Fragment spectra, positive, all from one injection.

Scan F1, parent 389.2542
strong (>30%): 371.243 [C20H35O6+ (H2O lost)] 245.139 [C12H21O5+] 227.128 [C12H19O4+] 201.149 [C11H21O3+] 189.112 [C9H17O4+] 127.112 [C8H15O+] 125.096 97.101 [C7H13+] 57.070 [C4H9+]
medium (5-30%): 372.248 171.102 [C9H15O3+] 153.091 [C9H13O2+] 143.107 [C8H15O2+] 135.081 111.081 [C7H11O+] 109.101 [C8H13+] 107.086 [C8H11+] 95.086 [C7H11+] 93.070 [C7H9+] 83.086 [C6H11+] 81.070 [C6H9+] 79.054 [C6H7+] 69.070 [C5H9+] 69.034 [C4H5O+] 67.055 [C5H7+] 59.050 [C3H7O+] 57.034 [C3H5O+] 55.055 [C4H7+]
Identity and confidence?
Tentative composition C20H37O7+. It comes off at 5.0 min.

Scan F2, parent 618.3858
strong (>30%): 413.254 [C22H37O7+] 227.128 [C12H19O4+] 189.112 [C9H17O4+] 125.096 97.101 [C7H13+]
medium (5-30%): 583.348 [C31H51O10+ (H2O + NH3 lost)] 415.233 [C21H35O8+] 397.223 [C21H33O7+] 245.139 [C12H21O5+] 213.112 [C11H17O4+] 187.133 [C10H19O3+] 171.102 [C9H15O3+] 153.091 [C9H13O2+] 135.081 133.101 123.117 [C9H15+] 111.081 [C7H11O+] 109.101 [C8H13+] 107.086 [C8H11+] 95.086 [C7H11+] 93.070 [C7H9+] 83.086 [C6H11+] 81.070 [C6H9+] 67.055 [C5H7+] 55.055 [C4H7+]
weak (<5%): 228.131 151.112 [C10H15O+] 143.107 [C8H15O2+]
Which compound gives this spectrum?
Tentative composition C31H56NO11+. It comes off at 5.1 min.

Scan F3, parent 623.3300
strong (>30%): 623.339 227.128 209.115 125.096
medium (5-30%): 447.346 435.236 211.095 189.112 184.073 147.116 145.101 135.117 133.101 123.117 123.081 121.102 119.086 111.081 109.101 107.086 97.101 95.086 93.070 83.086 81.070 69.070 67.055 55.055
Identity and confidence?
Fragments with one fitting formula: 147.116 C11H15+, 145.101 C11H13+, 135.117 C10H15+, 123.117 C9H15+, 119.086 C9H11+, 111.081 C7H11O+, 109.101 C8H13+, 107.086 C8H11+, 97.101 C7H13+, 95.086 C7H11+, 93.070 C7H9+, 83.086 C6H11+, 81.070 C6H9+, 69.070 C5H9+, 67.055 C5H7+, 55.055 C4H7+. No confident formula. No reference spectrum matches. It comes off at 5.1 min.

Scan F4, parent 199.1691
strong (>30%): 199.169 [precursor]
medium (5-30%): 95.086 [C7H11+] 85.101 [C6H13+] 81.070 [C6H9+] 74.097 71.086 [C5H11+] 69.070 [C5H9+] 57.070 [C4H9+]
weak (<5%): 163.149 [C12H19+ (2 H2O lost)] 157.101 146.961 143.086 140.047 135.117 [C10H15+ (C2H8O2 lost)] 121.101 111.080 [C7H11O+ (C5H12O lost)] 107.086 [C8H11+ (C4H12O2 lost)] 100.076 97.101 [C7H13+] 97.065 [C6H9O+] 95.049 [C6H7O+] 93.070 [C7H9+] 88.076 83.086 [C6H11+] 73.029 [C3H5O2+] 71.049 [C4H7O+] 67.055 [C5H7+] 55.055 [C4H7+]
Identity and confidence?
C12H23O2+; most likely C12H22O2 as [M+H]+. No structure assigned. It comes off at 5.1 min.

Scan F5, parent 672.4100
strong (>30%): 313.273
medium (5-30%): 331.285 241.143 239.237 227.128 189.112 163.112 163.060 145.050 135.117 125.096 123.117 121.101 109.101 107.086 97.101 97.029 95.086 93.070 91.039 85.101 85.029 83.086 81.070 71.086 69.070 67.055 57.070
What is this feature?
Fragments with one fitting formula: 135.117 C10H15+, 123.117 C9H15+, 109.101 C8H13+, 107.086 C8H11+, 97.101 C7H13+, 95.086 C7H11+, 93.070 C7H9+, 91.039 C3H7O3+, 85.101 C6H13+, 85.029 C4H5O2+, 83.086 C6H11+, 81.070 C6H9+, 71.086 C5H11+, 69.070 C5H9+, 67.055 C5H7+, 57.070 C4H9+. Tentative formulas, best first: C38H58NO9+ 0.33. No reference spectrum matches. It comes off at 5.1 min.

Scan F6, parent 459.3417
strong (>30%): 441.343 263.237 [C18H31O+] 147.117 [C11H15+] 143.071 [C7H11O3+] 135.117 [C10H15+] 133.101 125.096 125.060 [C7H9O2+] 123.117 [C9H15+] 121.101 119.086 [C9H11+] 109.101 [C8H13+] 107.086 [C8H11+] 97.101 [C7H13+] 97.065 [C6H9O+] 95.086 [C7H11+] 93.070 [C7H9+] 83.086 [C6H11+] 81.070 [C6H9+] 71.086 [C5H11+] 69.070 [C5H9+] 67.055 [C5H7+] 57.070 [C4H9+]
medium (5-30%): 161.133 [C12H17+] 123.081 109.065 [C7H9O+] 99.081 [C6H11O+] 55.055 [C4H7+]
Which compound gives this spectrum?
Tentative composition C27H48NaO4+. This ion alone may not settle the call. It comes off at 5.1 min.

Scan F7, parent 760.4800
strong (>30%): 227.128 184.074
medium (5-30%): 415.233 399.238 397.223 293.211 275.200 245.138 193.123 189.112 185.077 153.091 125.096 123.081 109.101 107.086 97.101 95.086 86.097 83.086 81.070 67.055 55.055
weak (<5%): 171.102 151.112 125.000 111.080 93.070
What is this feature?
Fragments with one fitting formula: 109.101 C8H13+, 107.086 C8H11+, 97.101 C7H13+, 95.086 C7H11+, 86.097 C5H12N+, 83.086 C6H11+, 81.070 C6H9+, 67.055 C5H7+, 55.055 C4H7+. No confident formula. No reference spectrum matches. It comes off at 5.1 min.

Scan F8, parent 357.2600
strong (>30%): 357.264 [precursor] 339.255 316.199 315.196 237.222 [C16H29O+] 187.112 141.128 [C9H17O+] 121.101 109.101 [C8H13+] 95.086 [C7H11+] 81.070 [C6H9+] 71.086 [C5H11+] 67.055 [C5H7+] 57.070 [C4H9+]
medium (5-30%): 321.243 188.115 183.138 [C11H19O2+] 169.159 [C11H21O+] 149.133 [C11H17+] 135.117 [C10H15+] 125.096 123.117 [C9H15+] 107.086 [C8H11+] 97.101 [C7H13+] 93.070 [C7H9+] 83.086 [C6H11+] 69.070 [C5H9+] 55.055 [C4H7+]
Which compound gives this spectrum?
The ion is C18H38NaO5+. This ion alone may not settle the call. It comes off at 5.1 min.

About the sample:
Species: Homo sapiens
Mass spectrometer: Q Exactive
This injection: method: C18 positive ESI, Q Exactive; material: vagina; clinical group: healthy; extract: ethanol-water (9:1)
Data set: Amerindians UrbanizationGradient
Tags: feces, urine, skin, urban
